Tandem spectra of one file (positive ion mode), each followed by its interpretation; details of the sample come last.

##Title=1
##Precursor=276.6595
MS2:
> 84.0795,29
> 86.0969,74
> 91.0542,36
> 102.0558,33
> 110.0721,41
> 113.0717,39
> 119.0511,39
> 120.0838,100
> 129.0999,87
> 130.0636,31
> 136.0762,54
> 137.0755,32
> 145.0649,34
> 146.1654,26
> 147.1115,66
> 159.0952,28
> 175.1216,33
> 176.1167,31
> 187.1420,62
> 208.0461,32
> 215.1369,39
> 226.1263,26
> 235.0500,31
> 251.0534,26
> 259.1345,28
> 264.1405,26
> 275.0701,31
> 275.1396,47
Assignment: No confident match or formula. Elutes at 123 s.

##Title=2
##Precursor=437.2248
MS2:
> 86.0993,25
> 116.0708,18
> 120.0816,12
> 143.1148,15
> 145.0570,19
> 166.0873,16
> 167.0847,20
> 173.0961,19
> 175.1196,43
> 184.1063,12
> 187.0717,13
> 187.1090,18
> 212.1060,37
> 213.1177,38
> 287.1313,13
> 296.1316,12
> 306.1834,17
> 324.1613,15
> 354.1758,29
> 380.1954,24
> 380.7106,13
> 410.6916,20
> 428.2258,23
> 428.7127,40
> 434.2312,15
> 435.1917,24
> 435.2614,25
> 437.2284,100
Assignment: Fragments with one fitting formula: 116.0708 C5H10NO2+. Elutes at 127 s.

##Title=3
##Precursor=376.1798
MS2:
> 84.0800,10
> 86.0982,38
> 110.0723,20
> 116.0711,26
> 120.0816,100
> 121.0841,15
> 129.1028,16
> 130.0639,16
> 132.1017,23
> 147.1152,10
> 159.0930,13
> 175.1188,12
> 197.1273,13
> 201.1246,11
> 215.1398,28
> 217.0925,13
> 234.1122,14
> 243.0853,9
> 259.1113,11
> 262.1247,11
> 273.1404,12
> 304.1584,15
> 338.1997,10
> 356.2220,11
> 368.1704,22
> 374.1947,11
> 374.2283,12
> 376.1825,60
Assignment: Fragments with one fitting formula: 132.1017 C6H14NO2+, 129.1028 C6H13N2O+, 116.0711 C5H10NO2+. Elutes at 161 s.

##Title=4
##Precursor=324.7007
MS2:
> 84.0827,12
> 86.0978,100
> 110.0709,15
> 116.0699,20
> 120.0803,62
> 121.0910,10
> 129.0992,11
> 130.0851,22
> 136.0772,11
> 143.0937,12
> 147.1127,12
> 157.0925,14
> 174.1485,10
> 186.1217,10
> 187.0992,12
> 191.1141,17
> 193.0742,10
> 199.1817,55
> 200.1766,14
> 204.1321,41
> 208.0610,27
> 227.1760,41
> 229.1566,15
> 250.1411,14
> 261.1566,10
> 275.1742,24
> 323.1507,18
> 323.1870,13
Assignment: Fragments with one fitting formula: 120.0803 C8H10N+, 110.0709 C5H8N3+. Possible markers: 120.0803 (phenylalanine immonium), 110.0709 (histidine immonium). Elutes at 162 s.

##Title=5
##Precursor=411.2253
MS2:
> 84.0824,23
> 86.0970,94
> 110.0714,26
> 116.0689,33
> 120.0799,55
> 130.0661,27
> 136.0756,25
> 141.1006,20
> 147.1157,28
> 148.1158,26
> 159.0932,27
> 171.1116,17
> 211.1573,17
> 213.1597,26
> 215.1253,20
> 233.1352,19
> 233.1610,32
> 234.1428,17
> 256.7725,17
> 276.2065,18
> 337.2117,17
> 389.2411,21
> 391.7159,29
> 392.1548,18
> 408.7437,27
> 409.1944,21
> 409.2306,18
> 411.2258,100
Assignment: Fragments with one fitting formula: 136.0756 C8H10NO+, 110.0714 C5H8N3+, 86.0970 C5H12N+. Possible markers: 136.0756 (tyrosine immonium), 110.0714 (histidine immonium), 86.0970 (leucine or isoleucine immonium). Elutes at 173 s.

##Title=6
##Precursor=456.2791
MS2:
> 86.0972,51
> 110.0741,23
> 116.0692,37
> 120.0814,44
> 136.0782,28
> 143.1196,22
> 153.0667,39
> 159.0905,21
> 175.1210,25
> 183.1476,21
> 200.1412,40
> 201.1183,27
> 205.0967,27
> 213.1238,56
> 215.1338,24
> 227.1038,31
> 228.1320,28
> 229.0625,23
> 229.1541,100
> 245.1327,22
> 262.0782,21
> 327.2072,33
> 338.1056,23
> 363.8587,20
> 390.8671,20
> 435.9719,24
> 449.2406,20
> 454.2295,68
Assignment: C21H38N5O6+; most likely C21H37N5O6 as [M+H]+. No structure assigned. A better scan would help confirm this. Elutes at 181 s.
Peaks: 86.0972 C5H12N+ | 120.0814 C8H10N+ | 153.0667 C7H9N2O2+ | 205.0967 C11H13N2O2+ | 213.1238 C10H17N2O3+ | 229.1541 C11H21N2O3+ | 262.0782 C7H12N5O6+ | 327.2072 C20H27N2O2+

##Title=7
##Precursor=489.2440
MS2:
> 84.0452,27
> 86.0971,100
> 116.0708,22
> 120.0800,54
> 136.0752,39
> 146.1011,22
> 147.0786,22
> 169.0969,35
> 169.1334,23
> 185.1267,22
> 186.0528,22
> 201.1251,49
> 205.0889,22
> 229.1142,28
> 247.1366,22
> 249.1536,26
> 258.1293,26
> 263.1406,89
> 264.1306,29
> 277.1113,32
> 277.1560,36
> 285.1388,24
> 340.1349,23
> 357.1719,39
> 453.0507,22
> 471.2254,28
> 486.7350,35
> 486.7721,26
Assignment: Fragments with one fitting formula: 169.1334 C9H17N2O+, 169.0969 C8H13N2O2+, 116.0708 C5H10NO2+. Elutes at 183 s.

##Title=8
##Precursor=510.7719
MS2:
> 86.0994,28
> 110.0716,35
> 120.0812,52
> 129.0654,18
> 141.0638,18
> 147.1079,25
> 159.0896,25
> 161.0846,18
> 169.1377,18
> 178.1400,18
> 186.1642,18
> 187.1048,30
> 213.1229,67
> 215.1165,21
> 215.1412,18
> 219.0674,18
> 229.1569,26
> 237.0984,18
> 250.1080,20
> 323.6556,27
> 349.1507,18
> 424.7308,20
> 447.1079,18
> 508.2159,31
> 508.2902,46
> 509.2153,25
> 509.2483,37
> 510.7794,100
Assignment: Fragments with one fitting formula: 129.0654 C5H9N2O2+, 120.0812 C8H10N+, 110.0716 C5H8N3+. Possible markers: 120.0812 (phenylalanine immonium), 110.0716 (histidine immonium). Elutes at 183 s.

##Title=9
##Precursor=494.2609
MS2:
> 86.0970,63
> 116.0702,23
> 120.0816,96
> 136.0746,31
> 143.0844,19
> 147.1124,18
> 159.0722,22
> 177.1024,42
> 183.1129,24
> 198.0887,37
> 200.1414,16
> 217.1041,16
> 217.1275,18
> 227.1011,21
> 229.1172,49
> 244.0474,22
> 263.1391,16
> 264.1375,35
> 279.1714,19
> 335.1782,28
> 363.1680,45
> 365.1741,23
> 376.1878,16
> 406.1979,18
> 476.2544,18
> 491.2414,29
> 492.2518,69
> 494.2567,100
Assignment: Fragments with one fitting formula: 147.1124 C6H15N2O2+, 116.0702 C5H10NO2+, 86.0970 C5H12N+. Possible markers: 86.0970 (leucine or isoleucine immonium). Elutes at 184 s.

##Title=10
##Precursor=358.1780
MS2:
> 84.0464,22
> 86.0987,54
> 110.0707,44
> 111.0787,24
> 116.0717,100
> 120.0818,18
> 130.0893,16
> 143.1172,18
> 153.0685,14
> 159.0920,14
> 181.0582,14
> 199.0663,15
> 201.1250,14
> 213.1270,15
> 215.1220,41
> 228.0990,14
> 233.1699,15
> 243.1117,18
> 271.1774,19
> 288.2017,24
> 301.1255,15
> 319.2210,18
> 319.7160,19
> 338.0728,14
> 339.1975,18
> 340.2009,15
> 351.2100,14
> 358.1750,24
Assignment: Tentative composition C16H28N3O4S+. A better scan would help confirm this. Elutes at 185 s.

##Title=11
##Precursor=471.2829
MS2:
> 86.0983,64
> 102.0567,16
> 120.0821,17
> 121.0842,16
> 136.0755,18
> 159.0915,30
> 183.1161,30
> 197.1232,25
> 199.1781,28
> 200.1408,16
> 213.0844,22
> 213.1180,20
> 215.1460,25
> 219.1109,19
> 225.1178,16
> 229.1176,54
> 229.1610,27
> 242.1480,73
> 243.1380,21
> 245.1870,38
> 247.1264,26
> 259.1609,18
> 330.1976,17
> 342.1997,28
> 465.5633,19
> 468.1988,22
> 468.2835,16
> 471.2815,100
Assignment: Fragments with one fitting formula: 159.0915 C10H11N2+, 136.0755 C8H10NO+. Possible markers: 159.0915 (tryptophan immonium), 136.0755 (tyrosine immonium). Elutes at 186 s.

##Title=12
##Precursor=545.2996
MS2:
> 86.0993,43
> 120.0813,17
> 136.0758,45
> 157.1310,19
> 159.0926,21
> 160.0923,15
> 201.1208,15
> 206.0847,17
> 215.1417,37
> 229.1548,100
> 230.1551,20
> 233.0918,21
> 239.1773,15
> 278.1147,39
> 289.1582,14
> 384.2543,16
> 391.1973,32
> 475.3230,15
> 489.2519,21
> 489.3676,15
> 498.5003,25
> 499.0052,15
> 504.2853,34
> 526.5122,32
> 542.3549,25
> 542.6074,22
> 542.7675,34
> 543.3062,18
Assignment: Fragments with one fitting formula: 136.0758 C8H10NO+, 120.0813 C8H10N+. Possible markers: 136.0758 (tyrosine immonium), 120.0813 (phenylalanine immonium). Elutes at 216 s.

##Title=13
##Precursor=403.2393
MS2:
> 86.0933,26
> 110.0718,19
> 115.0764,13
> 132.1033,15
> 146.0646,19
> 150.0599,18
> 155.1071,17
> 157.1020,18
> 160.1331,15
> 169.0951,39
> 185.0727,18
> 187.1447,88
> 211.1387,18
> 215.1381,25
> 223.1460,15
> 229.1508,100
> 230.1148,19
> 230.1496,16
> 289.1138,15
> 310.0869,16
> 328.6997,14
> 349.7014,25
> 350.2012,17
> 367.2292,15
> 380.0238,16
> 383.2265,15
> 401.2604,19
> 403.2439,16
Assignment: Fragments with one fitting formula: 160.1331 C8H18NO2+, 155.1071 C9H15O2+. Elutes at 223 s.

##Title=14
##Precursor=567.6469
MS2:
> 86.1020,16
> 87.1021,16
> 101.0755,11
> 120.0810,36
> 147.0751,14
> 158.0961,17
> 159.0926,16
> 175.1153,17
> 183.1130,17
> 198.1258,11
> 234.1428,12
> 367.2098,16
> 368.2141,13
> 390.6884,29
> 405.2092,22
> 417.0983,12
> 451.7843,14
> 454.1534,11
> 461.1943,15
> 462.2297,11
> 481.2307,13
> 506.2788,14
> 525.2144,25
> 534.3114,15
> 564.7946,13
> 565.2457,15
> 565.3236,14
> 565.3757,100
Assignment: Fragments with one fitting formula: 158.0961 C11H12N+, 120.0810 C8H10N+. Possible markers: 120.0810 (phenylalanine immonium). Elutes at 231 s.

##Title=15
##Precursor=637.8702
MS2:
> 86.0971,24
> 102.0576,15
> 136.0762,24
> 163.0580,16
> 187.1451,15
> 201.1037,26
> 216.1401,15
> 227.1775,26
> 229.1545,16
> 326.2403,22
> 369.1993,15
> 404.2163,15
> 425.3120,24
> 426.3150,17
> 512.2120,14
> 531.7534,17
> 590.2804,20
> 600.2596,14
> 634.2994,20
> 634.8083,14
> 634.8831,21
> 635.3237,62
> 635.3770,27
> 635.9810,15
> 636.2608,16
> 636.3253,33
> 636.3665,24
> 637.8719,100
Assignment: Fragments with one fitting formula: 136.0762 C8H10NO+, 86.0971 C5H12N+. Possible markers: 136.0762 (tyrosine immonium), 86.0971 (leucine or isoleucine immonium). Elutes at 236 s.

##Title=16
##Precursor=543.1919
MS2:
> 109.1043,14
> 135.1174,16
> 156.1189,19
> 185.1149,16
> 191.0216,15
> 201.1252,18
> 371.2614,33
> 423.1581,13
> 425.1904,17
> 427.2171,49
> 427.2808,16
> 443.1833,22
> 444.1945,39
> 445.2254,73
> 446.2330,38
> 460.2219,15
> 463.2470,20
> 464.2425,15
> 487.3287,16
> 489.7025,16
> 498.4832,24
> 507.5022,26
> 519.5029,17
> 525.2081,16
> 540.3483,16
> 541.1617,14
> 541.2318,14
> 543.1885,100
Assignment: Fragments with one fitting formula: 135.1174 C10H15+. Elutes at 286 s.

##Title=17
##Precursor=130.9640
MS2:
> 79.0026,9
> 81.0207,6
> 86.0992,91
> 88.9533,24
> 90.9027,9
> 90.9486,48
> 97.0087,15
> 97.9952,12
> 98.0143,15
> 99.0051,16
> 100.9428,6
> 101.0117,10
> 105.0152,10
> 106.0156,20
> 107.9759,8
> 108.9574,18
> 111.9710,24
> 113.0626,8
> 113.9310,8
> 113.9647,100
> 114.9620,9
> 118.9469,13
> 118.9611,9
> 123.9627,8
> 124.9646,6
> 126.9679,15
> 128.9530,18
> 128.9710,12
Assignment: Reads as inorganic or metal-containing ion. Elutes at 899 s.

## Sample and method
Species: Mus musculus
Instrument: maXis
Preparation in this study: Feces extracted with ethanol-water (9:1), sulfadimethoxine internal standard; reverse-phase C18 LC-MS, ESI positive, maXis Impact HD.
Run details: genotype: Iga knockout; strain: C57Bl/6; material: feces; method: reverse phase C18, ESI positive, maXis Impact HD; extract: ethanol-water (9:1); antibiotics: none; time: 6 months; treatment: high-fat diet; health: T1d, NASH driven HCC, no IgA
Data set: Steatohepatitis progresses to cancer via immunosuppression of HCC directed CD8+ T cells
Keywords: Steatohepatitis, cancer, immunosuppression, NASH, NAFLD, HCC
